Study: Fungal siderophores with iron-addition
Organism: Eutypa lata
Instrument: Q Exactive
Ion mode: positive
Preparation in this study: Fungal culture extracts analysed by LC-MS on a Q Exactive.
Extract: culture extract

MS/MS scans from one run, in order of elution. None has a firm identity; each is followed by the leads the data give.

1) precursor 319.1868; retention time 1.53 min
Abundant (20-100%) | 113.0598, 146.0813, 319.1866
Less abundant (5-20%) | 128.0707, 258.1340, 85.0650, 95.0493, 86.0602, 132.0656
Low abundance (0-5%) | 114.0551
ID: Ion formula probably C14H27N2O6+.
Annotated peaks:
m/z 85.0650 C5H9O+
m/z 86.0602 C4H8NO+
m/z 95.0493 C6H7O+
m/z 113.0598 C6H9O2+
m/z 114.0551 C5H8NO2+
m/z 128.0707 C6H10NO2+ (loss of C8H17NO4)
m/z 132.0656 C5H10NO3+ (loss of C9H17NO3)
m/z 146.0813 C6H12NO3+ (loss of C8H15NO3)
m/z 258.1340 C12H20NO5+ (loss of C2H7NO)
m/z 319.1866 C14H27N2O6+ precursor

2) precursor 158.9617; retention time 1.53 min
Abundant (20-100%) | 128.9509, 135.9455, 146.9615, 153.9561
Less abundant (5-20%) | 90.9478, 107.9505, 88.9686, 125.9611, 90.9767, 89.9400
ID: Reads as inorganic or metal-containing ion.

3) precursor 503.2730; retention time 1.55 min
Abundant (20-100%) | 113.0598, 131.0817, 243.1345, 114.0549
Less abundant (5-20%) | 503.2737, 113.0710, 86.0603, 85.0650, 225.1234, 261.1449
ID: Ion formula probably C22H39N4O9+.
Possible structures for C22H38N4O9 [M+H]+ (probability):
CC(=CC(=O)N(O)CCCC(N)C(=O)OCCC(C)=CC(=O)N(O)CCCC(N)C(=O)O)CCO (29%)
CC(=CC(=O)N(O)CCCC1NC(=O)C(CCCN(O)C(=O)CC(C)(O)CCO)NC1=O)CCO (3%)
none of these (68%)
Annotated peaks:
m/z 85.0650 C5H9O+
m/z 86.0603 C4H8NO+
m/z 113.0598 C6H9O2+
m/z 113.0710 C5H9N2O+
m/z 114.0549 C5H8NO2+
m/z 131.0817 C5H11N2O2+
m/z 225.1234 C11H17N2O3+
m/z 243.1345 C11H19N2O4+
m/z 261.1449 C11H21N2O5+
m/z 503.2737 C22H39N4O9+ precursor

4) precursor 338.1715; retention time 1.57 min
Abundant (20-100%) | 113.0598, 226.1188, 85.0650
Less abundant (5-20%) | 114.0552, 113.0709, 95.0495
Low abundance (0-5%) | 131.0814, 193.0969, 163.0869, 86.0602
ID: Ion formula probably C16H24N3O5+.
Annotated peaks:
m/z 85.0650 C5H9O+
m/z 95.0495 C6H7O+
m/z 113.0598 C6H9O2+
m/z 113.0709 C5H9N2O+
m/z 114.0552 C5H8NO2+
m/z 131.0814 C5H11N2O2+
m/z 163.0869 C9H11N2O+ (loss of C7H13NO4)
m/z 193.0969 C10H13N2O2+ (loss of C6H11NO3)
m/z 226.1188 C10H16N3O3+ (loss of C6H8O2)

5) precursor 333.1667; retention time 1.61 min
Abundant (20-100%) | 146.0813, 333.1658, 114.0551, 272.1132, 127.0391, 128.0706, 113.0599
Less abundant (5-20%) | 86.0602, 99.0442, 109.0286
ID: Candidate ion formulas, none certain: C14H25N2O7+ (score 0.43, explains 100%). By mass alone: 146.0813 C6H12NO3+, 128.0706 C6H10NO2+, 127.0391 C6H7O3+, 114.0551 C5H8NO2+, 113.0599 C6H9O2+, 109.0286 C6H5O2+, 99.0442 C5H7O2+, 86.0602 C4H8NO+.

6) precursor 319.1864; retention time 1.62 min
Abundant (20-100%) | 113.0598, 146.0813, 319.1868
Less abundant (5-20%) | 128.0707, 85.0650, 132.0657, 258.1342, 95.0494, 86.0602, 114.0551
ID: Ion formula probably C14H27N2O6+.
Annotated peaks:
m/z 85.0650 C5H9O+
m/z 86.0602 C4H8NO+
m/z 95.0494 C6H7O+
m/z 113.0598 C6H9O2+
m/z 114.0551 C5H8NO2+
m/z 128.0707 C6H10NO2+ (loss of C8H17NO4)
m/z 132.0657 C5H10NO3+ (loss of C9H17NO3)
m/z 146.0813 C6H12NO3+ (loss of C8H15NO3)
m/z 258.1342 C12H20NO5+ (loss of C2H7NO)
m/z 319.1868 C14H27N2O6+ precursor

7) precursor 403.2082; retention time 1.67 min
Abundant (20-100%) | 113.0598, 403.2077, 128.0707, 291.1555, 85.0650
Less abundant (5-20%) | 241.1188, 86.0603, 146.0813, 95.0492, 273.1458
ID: Ion formula probably C18H31N2O8+.
Annotated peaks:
m/z 85.0650 C5H9O+
m/z 86.0603 C4H8NO+
m/z 95.0492 C6H7O+
m/z 113.0598 C6H9O2+
m/z 128.0707 C6H10NO2+
m/z 146.0813 C6H12NO3+
m/z 241.1188 C11H17N2O4+ (loss of C7H14O4)
m/z 273.1458 C12H21N2O5+ (loss of C6H10O3)
m/z 291.1555 C12H23N2O6+ (loss of C6H8O2)
m/z 403.2077 C18H31N2O8+ precursor

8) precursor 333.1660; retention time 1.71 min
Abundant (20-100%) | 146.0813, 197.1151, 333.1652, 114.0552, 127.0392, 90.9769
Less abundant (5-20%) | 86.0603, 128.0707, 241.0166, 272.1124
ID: By mass alone: 146.0813 C6H12NO3+, 128.0707 C6H10NO2+, 127.0392 C6H7O3+, 114.0552 C5H8NO2+, 86.0603 C4H8NO+.

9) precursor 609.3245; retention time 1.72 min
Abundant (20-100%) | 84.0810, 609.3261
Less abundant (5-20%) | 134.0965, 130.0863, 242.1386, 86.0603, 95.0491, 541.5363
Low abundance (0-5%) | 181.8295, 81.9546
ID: Candidate ion formulas, none certain: C27H49N2O13+ (score 0.72, explains 79%). If C27H49N2O13+: main product ions: 242.1386 C12H20NO4+, 134.0965 C9H12N+, 130.0863 C6H12NO2+, 95.0491 C6H7O+, 86.0603 C4H8NO+, 84.0810 C5H10N+.

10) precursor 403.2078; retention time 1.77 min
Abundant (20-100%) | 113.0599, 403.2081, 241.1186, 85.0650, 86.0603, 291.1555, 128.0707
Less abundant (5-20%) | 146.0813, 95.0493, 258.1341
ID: Ion formula probably C18H31N2O8+.
Annotated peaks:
m/z 85.0650 C5H9O+
m/z 86.0603 C4H8NO+
m/z 95.0493 C6H7O+
m/z 113.0599 C6H9O2+
m/z 128.0707 C6H10NO2+
m/z 146.0813 C6H12NO3+
m/z 241.1186 C11H17N2O4+ (loss of C7H14O4)
m/z 258.1341 C12H20NO5+ (loss of C6H11NO3)
m/z 291.1555 C12H23N2O6+ (loss of C6H8O2)
m/z 403.2081 C18H31N2O8+ precursor

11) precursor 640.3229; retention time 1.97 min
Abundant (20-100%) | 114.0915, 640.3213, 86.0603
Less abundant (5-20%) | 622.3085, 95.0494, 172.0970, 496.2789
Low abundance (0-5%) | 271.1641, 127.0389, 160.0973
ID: By mass alone: 172.0970 C8H14NO3+, 114.0915 C6H12NO+, 95.0494 C6H7O+, 86.0603 C4H8NO+.

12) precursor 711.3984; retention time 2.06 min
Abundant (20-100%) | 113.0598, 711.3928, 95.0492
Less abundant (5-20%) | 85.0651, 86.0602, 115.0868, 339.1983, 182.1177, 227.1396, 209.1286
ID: By mass alone: 115.0868 C5H11N2O+, 113.0598 C6H9O2+, 95.0492 C6H7O+, 86.0602 C4H8NO+, 85.0651 C5H9O+.

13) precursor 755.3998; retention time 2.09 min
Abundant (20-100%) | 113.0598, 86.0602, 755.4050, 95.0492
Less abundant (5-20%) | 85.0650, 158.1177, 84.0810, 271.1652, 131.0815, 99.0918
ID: By mass alone: 158.1177 C8H16NO2+, 131.0815 C5H11N2O2+, 113.0598 C6H9O2+, 99.0918 C5H11N2+, 95.0492 C6H7O+, 86.0602 C4H8NO+, 85.0650 C5H9O+, 84.0810 C5H10N+. Often a marker: 84.0810 (lysine or pipecolate immonium); isomers are possible.

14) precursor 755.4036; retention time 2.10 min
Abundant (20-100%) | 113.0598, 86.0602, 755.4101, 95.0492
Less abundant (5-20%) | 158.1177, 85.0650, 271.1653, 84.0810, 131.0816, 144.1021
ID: By mass alone: 158.1177 C8H16NO2+, 144.1021 C7H14NO2+, 131.0816 C5H11N2O2+, 113.0598 C6H9O2+, 95.0492 C6H7O+, 86.0602 C4H8NO+, 85.0650 C5H9O+, 84.0810 C5H10N+. Often a marker: 84.0810 (lysine or pipecolate immonium); isomers are possible.

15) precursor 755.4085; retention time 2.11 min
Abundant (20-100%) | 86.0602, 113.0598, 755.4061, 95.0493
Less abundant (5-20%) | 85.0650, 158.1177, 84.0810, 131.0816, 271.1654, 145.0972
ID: Candidate ion formulas, none certain: C36H59N4O13+ (score 0.15, explains 100%). By mass alone: 158.1177 C8H16NO2+, 145.0972 C6H13N2O2+, 131.0816 C5H11N2O2+, 113.0598 C6H9O2+, 95.0493 C6H7O+, 86.0602 C4H8NO+, 85.0650 C5H9O+, 84.0810 C5H10N+. Often a marker: 84.0810 (lysine or pipecolate immonium); isomers are possible.

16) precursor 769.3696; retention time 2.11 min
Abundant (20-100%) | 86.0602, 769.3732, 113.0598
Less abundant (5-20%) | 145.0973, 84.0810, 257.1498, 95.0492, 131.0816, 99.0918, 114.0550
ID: By mass alone: 145.0973 C6H13N2O2+, 131.0816 C5H11N2O2+, 114.0550 C5H8NO2+, 113.0598 C6H9O2+, 99.0918 C5H11N2+, 95.0492 C6H7O+, 86.0602 C4H8NO+, 84.0810 C5H10N+. Often a marker: 84.0810 (lysine or pipecolate immonium); isomers are possible.

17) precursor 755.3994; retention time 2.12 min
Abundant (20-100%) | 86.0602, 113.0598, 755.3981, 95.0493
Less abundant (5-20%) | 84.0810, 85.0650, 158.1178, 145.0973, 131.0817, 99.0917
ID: By mass alone: 158.1178 C8H16NO2+, 145.0973 C6H13N2O2+, 131.0817 C5H11N2O2+, 113.0598 C6H9O2+, 99.0917 C5H11N2+, 95.0493 C6H7O+, 86.0602 C4H8NO+, 85.0650 C5H9O+, 84.0810 C5H10N+. Often a marker: 84.0810 (lysine or pipecolate immonium); isomers are possible.

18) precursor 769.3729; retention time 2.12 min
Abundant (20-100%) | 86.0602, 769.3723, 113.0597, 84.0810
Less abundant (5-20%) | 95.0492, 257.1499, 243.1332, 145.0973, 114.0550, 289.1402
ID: By mass alone: 145.0973 C6H13N2O2+, 114.0550 C5H8NO2+, 113.0597 C6H9O2+, 95.0492 C6H7O+, 86.0602 C4H8NO+, 84.0810 C5H10N+. Often a marker: 84.0810 (lysine or pipecolate immonium); isomers are possible.

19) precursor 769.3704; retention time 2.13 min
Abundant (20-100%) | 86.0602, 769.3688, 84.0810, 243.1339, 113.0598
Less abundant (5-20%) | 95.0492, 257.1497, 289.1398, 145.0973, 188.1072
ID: By mass alone: 145.0973 C6H13N2O2+, 113.0598 C6H9O2+, 95.0492 C6H7O+, 86.0602 C4H8NO+, 84.0810 C5H10N+. Often a marker: 84.0810 (lysine or pipecolate immonium); isomers are possible.

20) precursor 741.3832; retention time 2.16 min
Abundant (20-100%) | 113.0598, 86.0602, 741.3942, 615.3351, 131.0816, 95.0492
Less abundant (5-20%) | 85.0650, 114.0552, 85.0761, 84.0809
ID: Candidate ion formulas, none certain: C37H53N6O10+ (score 0.10, explains 100%). By mass alone: 131.0816 C5H11N2O2+, 114.0552 C5H8NO2+, 113.0598 C6H9O2+, 95.0492 C6H7O+, 86.0602 C4H8NO+, 85.0761 C4H9N2+, 85.0650 C5H9O+, 84.0809 C5H10N+.

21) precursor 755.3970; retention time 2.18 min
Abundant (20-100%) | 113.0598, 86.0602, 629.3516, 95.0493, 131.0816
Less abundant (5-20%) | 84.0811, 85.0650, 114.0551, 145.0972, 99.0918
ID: Candidate ion formulas, none certain: C37H59N2O14+ (score 0.17, explains 96%). By mass alone: 145.0972 C6H13N2O2+, 131.0816 C5H11N2O2+, 114.0551 C5H8NO2+, 113.0598 C6H9O2+, 99.0918 C5H11N2+, 95.0493 C6H7O+, 86.0602 C4H8NO+, 85.0650 C5H9O+, 84.0811 C5H10N+. Often a marker: 84.0811 (lysine or pipecolate immonium); isomers are possible.

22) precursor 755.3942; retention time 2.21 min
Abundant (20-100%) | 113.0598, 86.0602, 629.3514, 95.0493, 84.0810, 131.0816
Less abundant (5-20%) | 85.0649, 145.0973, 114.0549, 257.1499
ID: By mass alone: 145.0973 C6H13N2O2+, 131.0816 C5H11N2O2+, 114.0549 C5H8NO2+, 113.0598 C6H9O2+, 95.0493 C6H7O+, 86.0602 C4H8NO+, 85.0649 C5H9O+, 84.0810 C5H10N+. Often a marker: 84.0810 (lysine or pipecolate immonium); isomers are possible.

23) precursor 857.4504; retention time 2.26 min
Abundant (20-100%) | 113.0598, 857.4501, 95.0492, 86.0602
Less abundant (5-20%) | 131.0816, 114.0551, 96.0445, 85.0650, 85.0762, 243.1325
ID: By mass alone: 131.0816 C5H11N2O2+, 114.0551 C5H8NO2+, 113.0598 C6H9O2+, 96.0445 C5H6NO+, 95.0492 C6H7O+, 86.0602 C4H8NO+, 85.0762 C4H9N2+, 85.0650 C5H9O+.

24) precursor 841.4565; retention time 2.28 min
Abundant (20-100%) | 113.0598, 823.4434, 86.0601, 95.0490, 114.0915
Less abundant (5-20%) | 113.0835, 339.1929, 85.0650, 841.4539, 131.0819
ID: Precursor loses H2O to 823.4434. By mass alone: 131.0819 C5H11N2O2+, 114.0915 C6H12NO+, 113.0598 C6H9O2+, 95.0490 C6H7O+, 86.0601 C4H8NO+, 85.0650 C5H9O+.

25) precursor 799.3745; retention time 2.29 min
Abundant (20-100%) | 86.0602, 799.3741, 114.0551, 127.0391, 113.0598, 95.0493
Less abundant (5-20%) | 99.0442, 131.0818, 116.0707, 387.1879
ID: By mass alone: 131.0818 C5H11N2O2+, 127.0391 C6H7O3+, 116.0707 C5H10NO2+, 114.0551 C5H8NO2+, 113.0598 C6H9O2+, 99.0442 C5H7O2+, 95.0493 C6H7O+, 86.0602 C4H8NO+.

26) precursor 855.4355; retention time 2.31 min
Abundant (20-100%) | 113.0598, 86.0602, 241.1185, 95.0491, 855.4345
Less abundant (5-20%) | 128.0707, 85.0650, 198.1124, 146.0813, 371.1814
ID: Ion formula probably C39H63N6O15+.
Annotated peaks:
m/z 85.0650 C5H9O+
m/z 86.0602 C4H8NO+
m/z 95.0491 C6H7O+
m/z 113.0598 C6H9O2+
m/z 128.0707 C6H10NO2+
m/z 146.0813 C6H12NO3+
m/z 198.1124 C10H16NO3+
m/z 241.1185 C11H17N2O4+
m/z 371.1814 C17H27N2O7+
m/z 855.4345 C39H63N6O15+ precursor

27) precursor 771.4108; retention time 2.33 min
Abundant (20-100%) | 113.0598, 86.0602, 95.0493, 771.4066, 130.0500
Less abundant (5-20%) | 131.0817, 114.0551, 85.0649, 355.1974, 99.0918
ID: C35H59N6O13+; most likely C35H58N6O13 as [M+H]+. No structure assigned.
Possible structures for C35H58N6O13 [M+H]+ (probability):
CC(=CC(=O)N(O)CCCC1N=C(O)C(CCCN(O)C(=O)C=C(C)CCOC(=O)C(CCCN(O)C(=O)C=C(C)CCO)[N+](C)(C)[O-])N=C1O)CCO (in silico) (15%)
CC(=O)NC(CCCN(O)C(=O)C=C(C)CCO)C(=O)OCCC(C)CC(=O)N(O)CCCC1N=C(O)C(CCCN(O)C(=O)C=C(C)CCO)N=C1O (in silico) (3%)
none of these (82%)
Annotated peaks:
m/z 85.0649 C5H9O+
m/z 86.0602 C4H8NO+
m/z 95.0493 C6H7O+
m/z 99.0918 C5H11N2+
m/z 113.0598 C6H9O2+
m/z 114.0551 C5H8NO2+
m/z 130.0500 C5H8NO3+
m/z 131.0817 C5H11N2O2+
m/z 771.4066 C35H59N6O13+ precursor

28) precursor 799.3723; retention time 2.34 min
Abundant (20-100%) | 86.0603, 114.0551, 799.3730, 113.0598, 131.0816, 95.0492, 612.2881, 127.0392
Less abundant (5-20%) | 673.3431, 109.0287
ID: By mass alone: 131.0816 C5H11N2O2+, 127.0392 C6H7O3+, 114.0551 C5H8NO2+, 113.0598 C6H9O2+, 109.0287 C6H5O2+, 95.0492 C6H7O+, 86.0603 C4H8NO+.

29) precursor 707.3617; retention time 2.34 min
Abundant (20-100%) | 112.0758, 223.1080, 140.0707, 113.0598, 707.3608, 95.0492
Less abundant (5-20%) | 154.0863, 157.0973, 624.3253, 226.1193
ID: Candidate ion formulas, none certain: C32H55N2O15+ (score 0.22, explains 96%). By mass alone: 157.0973 C7H13N2O2+, 154.0863 C8H12NO2+, 140.0707 C7H10NO2+, 113.0598 C6H9O2+, 112.0758 C6H10NO+, 95.0492 C6H7O+.

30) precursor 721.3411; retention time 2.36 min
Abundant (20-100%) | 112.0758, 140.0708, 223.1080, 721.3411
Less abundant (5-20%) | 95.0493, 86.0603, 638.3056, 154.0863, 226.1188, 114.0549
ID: By mass alone: 154.0863 C8H12NO2+, 140.0708 C7H10NO2+, 114.0549 C5H8NO2+, 112.0758 C6H10NO+, 95.0493 C6H7O+, 86.0603 C4H8NO+.
